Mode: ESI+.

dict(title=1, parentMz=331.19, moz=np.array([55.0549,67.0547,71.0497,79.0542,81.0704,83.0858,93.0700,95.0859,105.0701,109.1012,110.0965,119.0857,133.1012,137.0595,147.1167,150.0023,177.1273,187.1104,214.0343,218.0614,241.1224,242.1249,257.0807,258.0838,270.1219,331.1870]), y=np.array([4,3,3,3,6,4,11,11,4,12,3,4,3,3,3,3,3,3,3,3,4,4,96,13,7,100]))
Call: Low-mass fragments fit 109.1012 C8H13+, 95.0859 C7H11+, 93.0700 C7H9+, 81.0704 C6H9+. tR 4.7 min.

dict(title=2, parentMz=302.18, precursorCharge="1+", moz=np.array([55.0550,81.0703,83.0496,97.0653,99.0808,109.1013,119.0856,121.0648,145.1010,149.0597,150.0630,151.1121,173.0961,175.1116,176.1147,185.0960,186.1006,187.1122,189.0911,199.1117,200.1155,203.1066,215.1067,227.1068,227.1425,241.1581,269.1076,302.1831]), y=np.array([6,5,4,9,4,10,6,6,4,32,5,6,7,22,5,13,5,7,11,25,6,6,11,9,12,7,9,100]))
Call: Low-mass fragments fit 151.1121 C10H15O+, 109.1013 C8H13+, 99.0808 C6H11O+, 97.0653 C6H9O+, 83.0496 C5H7O+, 81.0703 C6H9+. tR 4.7 min.

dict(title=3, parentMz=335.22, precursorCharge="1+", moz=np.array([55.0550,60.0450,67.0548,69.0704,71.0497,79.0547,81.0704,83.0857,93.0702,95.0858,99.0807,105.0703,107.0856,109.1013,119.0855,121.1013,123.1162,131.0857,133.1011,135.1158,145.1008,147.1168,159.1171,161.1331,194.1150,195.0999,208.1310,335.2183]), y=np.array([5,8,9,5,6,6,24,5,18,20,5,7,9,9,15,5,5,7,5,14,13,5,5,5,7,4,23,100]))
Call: Low-mass fragments fit 159.1171 C12H15+, 147.1168 C11H15+, 145.1008 C11H13+, 131.0857 C10H11+, 119.0855 C9H11+, 109.1013 C8H13+, 107.0856 C8H11+, 105.0703 C8H9+, 99.0807 C6H11O+, 95.0858 C7H11+, 93.0702 C7H9+, 83.0857 C6H11+, 81.0704 C6H9+, 79.0547 C6H7+, 71.0497 C4H7O+, 69.0704 C5H9+, 67.0548 C5H7+, 60.0450 C2H6NO+. tR 4.7 min.

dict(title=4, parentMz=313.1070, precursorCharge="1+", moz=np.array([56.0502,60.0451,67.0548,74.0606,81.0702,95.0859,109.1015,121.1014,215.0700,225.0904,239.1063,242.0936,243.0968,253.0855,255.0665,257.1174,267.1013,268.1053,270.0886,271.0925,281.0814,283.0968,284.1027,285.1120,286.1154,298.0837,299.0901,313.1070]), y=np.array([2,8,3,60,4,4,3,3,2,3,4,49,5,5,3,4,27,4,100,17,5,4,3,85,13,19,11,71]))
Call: Low-mass fragments fit 74.0606 C3H8NO+, 60.0451 C2H6NO+. tR 4.7 min.

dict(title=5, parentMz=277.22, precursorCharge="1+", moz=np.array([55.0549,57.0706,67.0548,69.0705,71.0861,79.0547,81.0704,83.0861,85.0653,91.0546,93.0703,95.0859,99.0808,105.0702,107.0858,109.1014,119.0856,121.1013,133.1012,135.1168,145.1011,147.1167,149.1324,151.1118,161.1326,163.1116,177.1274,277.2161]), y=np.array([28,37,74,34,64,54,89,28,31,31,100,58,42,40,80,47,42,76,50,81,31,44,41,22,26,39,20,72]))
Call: Low-mass fragments fit 71.0861 C5H11+, 69.0705 C5H9+, 67.0548 C5H7+, 57.0706 C4H9+, 55.0549 C4H7+. tR 4.7 min.

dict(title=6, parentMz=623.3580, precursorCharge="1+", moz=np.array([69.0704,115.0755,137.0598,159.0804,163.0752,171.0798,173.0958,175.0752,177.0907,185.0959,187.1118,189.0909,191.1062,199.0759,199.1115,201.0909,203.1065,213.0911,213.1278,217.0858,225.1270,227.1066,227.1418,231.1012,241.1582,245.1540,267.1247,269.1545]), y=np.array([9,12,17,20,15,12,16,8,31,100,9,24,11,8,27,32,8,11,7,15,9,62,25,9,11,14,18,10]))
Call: Low-mass fragments fit 115.0755 C6H11O2+, 69.0704 C5H9+. tR 4.8 min.

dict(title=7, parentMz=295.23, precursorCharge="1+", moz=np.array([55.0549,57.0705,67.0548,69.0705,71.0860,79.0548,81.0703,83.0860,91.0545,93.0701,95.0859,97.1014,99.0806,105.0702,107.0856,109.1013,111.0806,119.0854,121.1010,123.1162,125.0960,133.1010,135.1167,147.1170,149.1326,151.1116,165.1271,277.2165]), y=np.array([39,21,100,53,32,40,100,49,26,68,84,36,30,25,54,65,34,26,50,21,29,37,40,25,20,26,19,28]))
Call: Low-mass fragments fit 95.0859 C7H11+, 93.0701 C7H9+, 91.0545 C7H7+, 83.0860 C6H11+, 81.0703 C6H9+, 79.0548 C6H7+, 71.0860 C5H11+, 69.0705 C5H9+, 67.0548 C5H7+, 57.0705 C4H9+, 55.0549 C4H7+. Possible markers: 91.0545 (benzyl or tropylium). tR 4.7 min.

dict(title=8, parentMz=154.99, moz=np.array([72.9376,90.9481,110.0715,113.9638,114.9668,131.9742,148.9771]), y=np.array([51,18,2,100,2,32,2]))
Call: Reads as inorganic or metal-containing ion. tR 4.7 min.

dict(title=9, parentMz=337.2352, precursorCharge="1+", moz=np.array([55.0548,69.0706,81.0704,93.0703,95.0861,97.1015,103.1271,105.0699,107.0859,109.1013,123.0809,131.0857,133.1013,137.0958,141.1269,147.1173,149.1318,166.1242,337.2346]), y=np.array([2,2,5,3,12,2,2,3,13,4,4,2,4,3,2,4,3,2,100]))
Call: Low-mass fragments fit 131.0857 C10H11+, 123.0809 C8H11O+, 109.1013 C8H13+, 107.0859 C8H11+, 105.0699 C8H9+, 97.1015 C7H13+, 95.0861 C7H11+, 93.0703 C7H9+, 81.0704 C6H9+, 69.0706 C5H9+, 55.0548 C4H7+. tR 4.7 min.

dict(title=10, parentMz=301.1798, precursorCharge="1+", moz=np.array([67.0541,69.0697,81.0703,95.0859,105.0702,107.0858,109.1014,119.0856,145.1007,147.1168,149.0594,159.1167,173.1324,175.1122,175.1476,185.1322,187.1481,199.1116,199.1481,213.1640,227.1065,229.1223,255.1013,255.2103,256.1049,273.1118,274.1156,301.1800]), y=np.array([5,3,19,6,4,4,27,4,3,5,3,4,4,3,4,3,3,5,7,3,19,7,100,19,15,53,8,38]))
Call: Low-mass fragments fit 147.1168 C11H15+, 109.1014 C8H13+, 95.0859 C7H11+, 81.0703 C6H9+. tR 4.7 min.

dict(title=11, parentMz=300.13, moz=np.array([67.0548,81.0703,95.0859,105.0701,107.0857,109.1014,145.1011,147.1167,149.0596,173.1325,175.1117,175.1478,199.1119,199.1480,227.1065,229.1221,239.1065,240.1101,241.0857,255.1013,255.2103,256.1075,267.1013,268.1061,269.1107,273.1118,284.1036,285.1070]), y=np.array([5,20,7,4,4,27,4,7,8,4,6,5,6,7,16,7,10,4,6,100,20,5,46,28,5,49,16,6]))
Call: Low-mass fragments fit 147.1167 C11H15+, 95.0859 C7H11+, 81.0703 C6H9+, 67.0548 C5H7+. tR 4.7 min.

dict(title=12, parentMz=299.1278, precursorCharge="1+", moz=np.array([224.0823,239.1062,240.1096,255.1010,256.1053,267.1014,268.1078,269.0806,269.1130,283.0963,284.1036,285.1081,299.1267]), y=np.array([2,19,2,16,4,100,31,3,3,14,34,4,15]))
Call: Not annotated. tR 4.7 min.

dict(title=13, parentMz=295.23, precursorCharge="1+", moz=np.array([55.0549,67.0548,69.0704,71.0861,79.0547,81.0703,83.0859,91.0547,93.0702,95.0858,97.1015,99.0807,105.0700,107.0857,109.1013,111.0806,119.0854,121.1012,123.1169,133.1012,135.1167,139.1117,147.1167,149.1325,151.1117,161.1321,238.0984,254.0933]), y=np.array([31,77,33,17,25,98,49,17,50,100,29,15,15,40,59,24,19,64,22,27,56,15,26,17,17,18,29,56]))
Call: Low-mass fragments fit 95.0858 C7H11+, 93.0702 C7H9+, 91.0547 C7H7+, 83.0859 C6H11+, 81.0703 C6H9+, 79.0547 C6H7+, 71.0861 C5H11+, 69.0704 C5H9+, 67.0548 C5H7+, 55.0549 C4H7+. Possible markers: 91.0547 (benzyl or tropylium). tR 4.7 min.

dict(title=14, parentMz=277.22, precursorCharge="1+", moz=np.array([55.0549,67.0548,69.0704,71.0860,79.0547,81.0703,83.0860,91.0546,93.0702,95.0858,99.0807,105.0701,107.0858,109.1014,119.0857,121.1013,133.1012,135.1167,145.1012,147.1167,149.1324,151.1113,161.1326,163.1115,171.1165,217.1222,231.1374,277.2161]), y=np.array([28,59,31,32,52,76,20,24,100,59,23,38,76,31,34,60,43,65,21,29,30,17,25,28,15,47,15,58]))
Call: Low-mass fragments fit 71.0860 C5H11+, 69.0704 C5H9+, 67.0548 C5H7+, 55.0549 C4H7+. tR 4.7 min.

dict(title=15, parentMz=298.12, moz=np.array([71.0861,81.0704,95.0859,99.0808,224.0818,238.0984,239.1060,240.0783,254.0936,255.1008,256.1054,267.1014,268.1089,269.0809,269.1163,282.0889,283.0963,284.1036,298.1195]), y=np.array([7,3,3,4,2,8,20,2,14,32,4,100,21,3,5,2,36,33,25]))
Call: Low-mass fragments fit 71.0861 C5H11+. tR 4.7 min.

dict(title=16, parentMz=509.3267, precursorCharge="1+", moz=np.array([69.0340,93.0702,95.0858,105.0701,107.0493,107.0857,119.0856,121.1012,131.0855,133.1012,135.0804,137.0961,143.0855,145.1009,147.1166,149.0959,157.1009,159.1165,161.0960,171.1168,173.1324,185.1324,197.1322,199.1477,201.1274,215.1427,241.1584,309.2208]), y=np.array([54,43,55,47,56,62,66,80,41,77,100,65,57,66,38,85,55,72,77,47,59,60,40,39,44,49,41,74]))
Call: Low-mass fragments fit 173.1324 C13H17+, 171.1168 C13H15+, 159.1165 C12H15+, 157.1009 C12H13+, 147.1166 C11H15+, 145.1009 C11H13+, 143.0855 C11H11+, 137.0961 C9H13O+, 135.0804 C9H11O+, 131.0855 C10H11+, 119.0856 C9H11+, 107.0857 C8H11+, 107.0493 C7H7O+, 105.0701 C8H9+, 95.0858 C7H11+, 93.0702 C7H9+, 69.0340 C4H5O+. tR 4.7 min.

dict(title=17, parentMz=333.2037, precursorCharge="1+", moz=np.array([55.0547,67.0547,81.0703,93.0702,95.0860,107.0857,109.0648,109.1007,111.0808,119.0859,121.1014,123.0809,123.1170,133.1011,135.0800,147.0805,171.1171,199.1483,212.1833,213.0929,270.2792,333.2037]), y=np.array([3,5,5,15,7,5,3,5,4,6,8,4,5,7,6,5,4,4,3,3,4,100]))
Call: Low-mass fragments fit 123.1170 C9H15+, 123.0809 C8H11O+, 119.0859 C9H11+, 111.0808 C7H11O+, 109.0648 C7H9O+, 107.0857 C8H11+, 95.0860 C7H11+, 93.0702 C7H9+, 81.0703 C6H9+, 67.0547 C5H7+, 55.0547 C4H7+. tR 4.7 min.

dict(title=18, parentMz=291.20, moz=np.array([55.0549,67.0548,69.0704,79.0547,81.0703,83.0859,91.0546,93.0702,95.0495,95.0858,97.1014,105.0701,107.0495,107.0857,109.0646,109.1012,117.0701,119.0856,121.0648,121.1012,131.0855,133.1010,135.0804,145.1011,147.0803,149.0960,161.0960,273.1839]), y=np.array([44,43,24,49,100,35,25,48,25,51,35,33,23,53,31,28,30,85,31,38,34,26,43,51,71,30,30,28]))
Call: Low-mass fragments fit 97.1014 C7H13+, 91.0546 C7H7+, 83.0859 C6H11+, 81.0703 C6H9+, 79.0547 C6H7+, 69.0704 C5H9+, 67.0548 C5H7+, 55.0549 C4H7+. Possible markers: 91.0546 (benzyl or tropylium). tR 4.7 min.

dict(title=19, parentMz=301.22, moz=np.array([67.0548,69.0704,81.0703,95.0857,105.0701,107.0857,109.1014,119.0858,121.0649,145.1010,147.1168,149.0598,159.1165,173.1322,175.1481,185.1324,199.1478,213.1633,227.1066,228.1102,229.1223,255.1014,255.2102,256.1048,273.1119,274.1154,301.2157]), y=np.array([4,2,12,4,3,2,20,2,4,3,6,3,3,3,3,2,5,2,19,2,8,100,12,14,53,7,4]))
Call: Low-mass fragments fit 109.1014 C8H13+, 81.0703 C6H9+. tR 4.7 min.

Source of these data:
Sample origin: Euphorbiaceae
MS platform: Q-Exactive Plus
Preparation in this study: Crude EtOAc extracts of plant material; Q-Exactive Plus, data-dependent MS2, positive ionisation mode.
Extract: ethyl acetate
Setting: New Caledonia
Material: plant crude extract
Method: Q-Exactive Plus, ddMS2, positive mode
Data set: New Caledonian Euphorbiaceae part1
